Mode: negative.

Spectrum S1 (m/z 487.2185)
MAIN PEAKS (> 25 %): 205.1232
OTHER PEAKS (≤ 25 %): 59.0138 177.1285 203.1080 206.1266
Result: Best ion formula, uncertain: C23H35O11-. Confidence 0.86. CE 27.5.
Peak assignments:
  205.1232 C13H17O2-
  59.0138 C2H3O2-

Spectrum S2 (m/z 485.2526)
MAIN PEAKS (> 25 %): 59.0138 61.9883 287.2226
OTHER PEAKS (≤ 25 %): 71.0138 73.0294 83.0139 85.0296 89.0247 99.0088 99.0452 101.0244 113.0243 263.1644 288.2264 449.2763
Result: Precursor loses HCl to 449.2763. Fragments with one fitting formula: 113.0243 C5H5O3-, 101.0244 C4H5O3-, 85.0296 C4H5O2-, 73.0294 C3H5O2-, 71.0138 C3H3O2-, 59.0138 C2H3O2-. CE 27.5.

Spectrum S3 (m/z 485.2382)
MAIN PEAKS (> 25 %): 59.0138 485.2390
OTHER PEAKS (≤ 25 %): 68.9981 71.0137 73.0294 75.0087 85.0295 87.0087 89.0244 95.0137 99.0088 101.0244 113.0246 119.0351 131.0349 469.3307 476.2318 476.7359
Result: Ranked ion formulas (unconfirmed): C24H37O10- (83% of fragment height). The first would be C24H38O10 as [M-H]-. If C24H37O10-: main product ions: 131.0349 C5H7O4-, 119.0351 C4H7O4-, 113.0246 C5H5O3-, 101.0244 C4H5O3-, 99.0088 C4H3O3-, 95.0137 C5H3O2-, 89.0244 C3H5O3-, 87.0087 C3H3O3-, 85.0295 C4H5O2-, 75.0087 C2H3O3-, 73.0294 C3H5O2-, 71.0137 C3H3O2-, 68.9981 C3HO2-, 59.0138 C2H3O2-. CE 27.5.

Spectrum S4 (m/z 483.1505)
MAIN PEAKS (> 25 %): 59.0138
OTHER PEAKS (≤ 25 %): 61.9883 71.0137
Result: Best ion formula, uncertain: C22H27O12-. Confidence 0.65. CE 27.5.
Peak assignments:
  59.0138 C2H3O2-

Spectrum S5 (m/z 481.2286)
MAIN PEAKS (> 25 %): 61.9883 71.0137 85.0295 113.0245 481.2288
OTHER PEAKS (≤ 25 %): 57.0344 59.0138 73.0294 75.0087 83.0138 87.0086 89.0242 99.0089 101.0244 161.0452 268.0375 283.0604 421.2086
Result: Best ion formula, uncertain: C21H37O12-. The call may need more than this one scan. Confidence 0.60. CE 27.5.
Peak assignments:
  481.2288 precursor
  421.2086 C19H33O10- loss of C2H4O2
  161.0452 C6H9O5-
  113.0245 C5H5O3-
  101.0244 C4H5O3-
  99.0089 C4H3O3-
  89.0242 C3H5O3-
  87.0086 C3H3O3-
  85.0295 C4H5O2-
  83.0138 C4H3O2-
  75.0087 C2H3O3-
  73.0294 C3H5O2-
  71.0137 C3H3O2-
  59.0138 C2H3O2-
  57.0344 C3H5O-

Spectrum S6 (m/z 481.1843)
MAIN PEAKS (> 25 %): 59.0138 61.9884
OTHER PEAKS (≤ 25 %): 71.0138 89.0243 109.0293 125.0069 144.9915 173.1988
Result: Fragments with one fitting formula: 109.0293 C6H5O2-, 89.0243 C3H5O3-, 71.0138 C3H3O2-, 59.0138 C2H3O2-. CE 27.5.

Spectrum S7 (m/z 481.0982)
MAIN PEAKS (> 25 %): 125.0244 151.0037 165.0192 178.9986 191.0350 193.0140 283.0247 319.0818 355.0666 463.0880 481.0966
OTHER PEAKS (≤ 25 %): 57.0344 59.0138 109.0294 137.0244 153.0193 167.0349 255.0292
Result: Precursor loses H2O to 463.0880. Ranked ion formulas (unconfirmed): C21H21O13- (93% of fragment height). The first would be C21H22O13 as [M-H]-. If C21H21O13-: peaks explained: 463.0880 C21H19O12-, 355.0666 C15H15O10-, 319.0818 C16H15O7-, 193.0140 C9H5O5-, 191.0350 C10H7O4-, 167.0349 C8H7O4-, 165.0192 C8H5O4-, 153.0193 C7H5O4-, 137.0244 C7H5O3-, 125.0244 C6H5O3-, 109.0294 C6H5O2-, 59.0138 C2H3O2-, 57.0344 C3H5O-. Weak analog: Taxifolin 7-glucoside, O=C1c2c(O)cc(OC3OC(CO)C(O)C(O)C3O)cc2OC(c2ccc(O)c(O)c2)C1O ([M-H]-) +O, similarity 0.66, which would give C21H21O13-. CE 27.5.

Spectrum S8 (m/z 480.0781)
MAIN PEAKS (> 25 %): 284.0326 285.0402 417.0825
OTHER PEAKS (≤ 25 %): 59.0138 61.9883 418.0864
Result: Unknown. CE 27.5.

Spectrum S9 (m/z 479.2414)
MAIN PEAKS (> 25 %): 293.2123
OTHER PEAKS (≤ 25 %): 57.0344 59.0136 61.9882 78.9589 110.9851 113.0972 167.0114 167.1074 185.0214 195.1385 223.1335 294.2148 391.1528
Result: Fragments with one fitting formula: 113.0972 C7H13O-, 57.0344 C3H5O-. CE 27.5.

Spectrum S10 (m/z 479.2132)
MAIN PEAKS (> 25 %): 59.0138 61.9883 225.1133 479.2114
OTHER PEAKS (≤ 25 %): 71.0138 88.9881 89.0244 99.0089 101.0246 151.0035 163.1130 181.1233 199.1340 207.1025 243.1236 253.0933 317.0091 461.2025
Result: Precursor loses H2O to 461.2025. Fragments with one fitting formula: 163.1130 C11H15O-, 101.0246 C4H5O3-, 99.0089 C4H3O3-, 89.0244 C3H5O3-, 71.0138 C3H3O2-, 59.0138 C2H3O2-. Often a marker: 89.0244 (lactate); isomers are possible. CE 27.5.

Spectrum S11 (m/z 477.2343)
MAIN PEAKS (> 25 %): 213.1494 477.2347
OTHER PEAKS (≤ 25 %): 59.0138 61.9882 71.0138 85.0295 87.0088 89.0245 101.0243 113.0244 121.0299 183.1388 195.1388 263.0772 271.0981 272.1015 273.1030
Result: Best ion formula, uncertain: C22H37O11-. Confidence 0.65. CE 27.5.
Peak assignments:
  477.2347 precursor
  263.0772 C10H15O8-
  213.1494 C12H21O3-
  195.1388 C12H19O2-
  183.1388 C11H19O2-
  113.0244 C5H5O3-
  101.0243 C4H5O3-
  85.0295 C4H5O2-
  71.0138 C3H3O2-
  59.0138 C2H3O2-

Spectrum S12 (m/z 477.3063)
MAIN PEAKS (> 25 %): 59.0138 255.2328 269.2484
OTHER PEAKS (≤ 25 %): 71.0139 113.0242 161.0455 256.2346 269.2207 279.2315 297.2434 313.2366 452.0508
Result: Best ion formula, uncertain: C24H45O9-. Confidence 0.82. CE 27.5.
Peak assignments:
  297.2434 C18H33O3-
  269.2484 C17H33O2-
  255.2328 C16H31O2-
  113.0242 C5H5O3-
  71.0139 C3H3O2-
  59.0138 C2H3O2-

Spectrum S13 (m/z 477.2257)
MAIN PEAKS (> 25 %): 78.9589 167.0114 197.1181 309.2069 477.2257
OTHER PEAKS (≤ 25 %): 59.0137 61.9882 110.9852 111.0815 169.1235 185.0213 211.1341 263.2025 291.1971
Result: Ranked ion formulas (unconfirmed): C22H38O9P- (83% of fragment height). The first would be C22H39O9P as [M-H]-. If C22H38O9P-: peaks explained: 309.2069 C18H29O4-, 291.1971 C18H27O3-, 211.1341 C12H19O3-, 197.1181 C11H17O3-, 169.1235 C10H17O2-, 167.0114 C4H8O5P-, 111.0815 C7H11O-, 110.9852 CH4O4P-, 78.9589 O3P-, 59.0137 C2H3O2-. CE 27.5.

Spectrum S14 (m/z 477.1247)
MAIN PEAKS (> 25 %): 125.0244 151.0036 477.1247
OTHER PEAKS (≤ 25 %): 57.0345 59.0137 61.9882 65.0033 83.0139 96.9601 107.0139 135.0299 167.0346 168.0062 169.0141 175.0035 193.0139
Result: Tentatively CC1OC(OC2C(Oc3cc(O)c(C(=O)O)c(O)c3)OC(CO)C(O)C2O)C(O)C(O)C1O or a related isomer (C19H26O14, [M-H]-). Confidence 0.51. CE 27.5.
Peak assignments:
  477.1247 precursor
  193.0139 C9H5O5-
  169.0141 C7H5O5-
  135.0299 C4H7O5-
  125.0244 C6H5O3-
  83.0139 C4H3O2-
  65.0033 C4HO-
  57.0345 C3H5O-
Ranked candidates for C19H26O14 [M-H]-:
  CC1OC(OC2C(Oc3cc(O)c(C(=O)O)c(O)c3)OC(CO)C(O)C2O)C(O)C(O)C1O (34%)
  none of these (66%)

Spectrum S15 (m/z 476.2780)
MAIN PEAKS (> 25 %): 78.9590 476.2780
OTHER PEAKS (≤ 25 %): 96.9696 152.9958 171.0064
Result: Likely GP-NAE 18:2, CCCCCC=CCC=CCCCCCCCC(=O)NCCOP(=O)(O)OCC(O)CO or a close isomer (C23H44NO7P, [M-H]-). Class: Glycerophospholipids. Confidence 0.78. CE 27.5.
Peak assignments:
  476.2780 precursor
  171.0064 C3H8O6P-
  152.9958 C3H6O5P-
  96.9696 H2O4P-
  78.9590 O3P-
Ranked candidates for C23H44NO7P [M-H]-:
  GP-NAE 18:2, CCCCCC=CCC=CCCCCCCCC(=O)NCCOP(=O)(O)OCC(O)CO (78%)
  none of these (22%)

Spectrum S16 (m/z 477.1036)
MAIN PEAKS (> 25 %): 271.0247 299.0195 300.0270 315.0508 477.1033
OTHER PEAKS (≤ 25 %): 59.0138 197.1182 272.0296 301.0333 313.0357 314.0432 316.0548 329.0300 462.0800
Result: Tentatively Neochilenin, COc1c(-c2ccc(OC3OC(CO)C(O)C(O)C3O)c(O)c2)oc2cc(O)cc(O)c2c1=O or a related isomer (C22H22O12, [M-H]-). Class: Flavonoids. Confidence 0.52. CE 27.5.
Peak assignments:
  477.1033 precursor
  462.0800 C21H18O12-•
  329.0300 C16H9O8-
  315.0508 C16H11O7-
  314.0432 C16H10O7-•
  313.0357 C16H9O7-
  300.0270 C15H8O7-•
  59.0138 C2H3O2-

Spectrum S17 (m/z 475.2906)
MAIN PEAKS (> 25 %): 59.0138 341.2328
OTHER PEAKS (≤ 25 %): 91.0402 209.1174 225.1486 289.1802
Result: Fragments with one fitting formula: 91.0402 C3H7O3-, 59.0138 C2H3O2-. CE 27.5.

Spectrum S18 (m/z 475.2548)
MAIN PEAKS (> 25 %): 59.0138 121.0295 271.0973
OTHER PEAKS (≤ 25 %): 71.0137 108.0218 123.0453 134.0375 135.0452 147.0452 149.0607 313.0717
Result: Best ion formula, uncertain: C23H39O10-. Confidence 0.61. CE 27.5.
Peak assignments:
  149.0607 C9H9O2-
  147.0452 C9H7O2-
  135.0452 C8H7O2-
  123.0453 C7H7O2-
  121.0295 C7H5O2-
  59.0138 C2H3O2-

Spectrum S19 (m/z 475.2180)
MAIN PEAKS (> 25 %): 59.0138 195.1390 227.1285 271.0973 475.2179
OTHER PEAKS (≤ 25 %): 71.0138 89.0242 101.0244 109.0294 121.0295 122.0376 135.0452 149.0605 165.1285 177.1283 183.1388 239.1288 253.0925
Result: Likely formula C22H36O11 ([M-H]-, ion C22H35O11-). Confidence 0.85. CE 27.5.
Peak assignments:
  475.2179 precursor
  253.0925 C9H17O8-
  239.1288 C13H19O4-
  227.1285 C12H19O4-
  195.1390 C12H19O2-
  183.1388 C11H19O2-
  177.1283 C12H17O-
  165.1285 C11H17O-
  149.0605 C9H9O2-
  135.0452 C8H7O2-
  121.0295 C7H5O2-
  109.0294 C6H5O2-
  101.0244 C4H5O3-
  89.0242 C3H5O3-
  71.0138 C3H3O2-
  59.0138 C2H3O2-

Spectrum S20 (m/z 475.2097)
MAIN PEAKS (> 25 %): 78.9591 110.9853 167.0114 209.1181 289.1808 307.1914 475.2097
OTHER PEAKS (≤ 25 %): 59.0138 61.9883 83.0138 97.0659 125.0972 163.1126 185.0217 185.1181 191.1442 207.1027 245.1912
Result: Best ion formula, uncertain: C22H36O9P-. Confidence 0.77. CE 27.5.
Peak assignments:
  475.2097 precursor
  307.1914 C18H27O4-
  289.1808 C18H25O3-
  245.1912 C17H25O-
  209.1181 C12H17O3-
  207.1027 C12H15O3-
  191.1442 C13H19O-
  185.1181 C10H17O3-
  185.0217 C4H10O6P-
  167.0114 C4H8O5P-
  163.1126 C11H15O-
  125.0972 C8H13O-
  110.9853 CH4O4P-
  97.0659 C6H9O-
  83.0138 C4H3O2-
  78.9591 O3P-
  59.0138 C2H3O2-

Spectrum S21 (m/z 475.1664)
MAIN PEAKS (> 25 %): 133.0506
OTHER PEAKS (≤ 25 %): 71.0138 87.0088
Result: Fragments with one fitting formula: 87.0088 C3H3O3-, 71.0138 C3H3O2-. CE 27.5.

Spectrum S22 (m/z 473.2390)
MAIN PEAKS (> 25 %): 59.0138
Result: Best ion formula, uncertain: C23H37O10-. Confidence 0.51. CE 27.5.
Peak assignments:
  59.0138 C2H3O2-

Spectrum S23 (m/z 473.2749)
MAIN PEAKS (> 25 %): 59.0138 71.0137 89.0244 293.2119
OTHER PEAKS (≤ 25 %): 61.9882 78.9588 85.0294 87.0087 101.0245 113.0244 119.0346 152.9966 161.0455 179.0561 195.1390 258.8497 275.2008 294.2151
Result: Best ion formula, uncertain: C24H41O9-. Class: Fatty Acyls. Confidence 0.89. CE 27.5.
Peak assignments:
  293.2119 C18H29O3-
  195.1390 C12H19O2-
  179.0561 C6H11O6-
  161.0455 C6H9O5-
  119.0346 C4H7O4-
  113.0244 C5H5O3-
  101.0245 C4H5O3-
  89.0244 C3H5O3-
  87.0087 C3H3O3-
  85.0294 C4H5O2-
  71.0137 C3H3O2-
  59.0138 C2H3O2-

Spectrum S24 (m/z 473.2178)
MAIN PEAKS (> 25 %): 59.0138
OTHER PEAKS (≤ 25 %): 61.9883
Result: Best ion formula, uncertain: C26H33O8-. Confidence 0.86. CE 27.5.
Peak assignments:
  59.0138 C2H3O2-
Ranked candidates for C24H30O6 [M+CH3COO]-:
  CC(=O)OCC(=O)C1(O)C(C)CC2C3CCC4=CC(=O)C=CC4(C)C3C(=O)CC21C (14%)
  none of these (86%)

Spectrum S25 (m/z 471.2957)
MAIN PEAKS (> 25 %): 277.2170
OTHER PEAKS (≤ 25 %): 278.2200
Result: Likely formula C25H44O8 ([M-H]-, ion C25H43O8-). Confidence 0.72. CE 27.5.
Peak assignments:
  277.2170 C18H29O2-

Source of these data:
Species named by the depositors: Robinia pseudoacacia
Instrument: Q Exactive
Data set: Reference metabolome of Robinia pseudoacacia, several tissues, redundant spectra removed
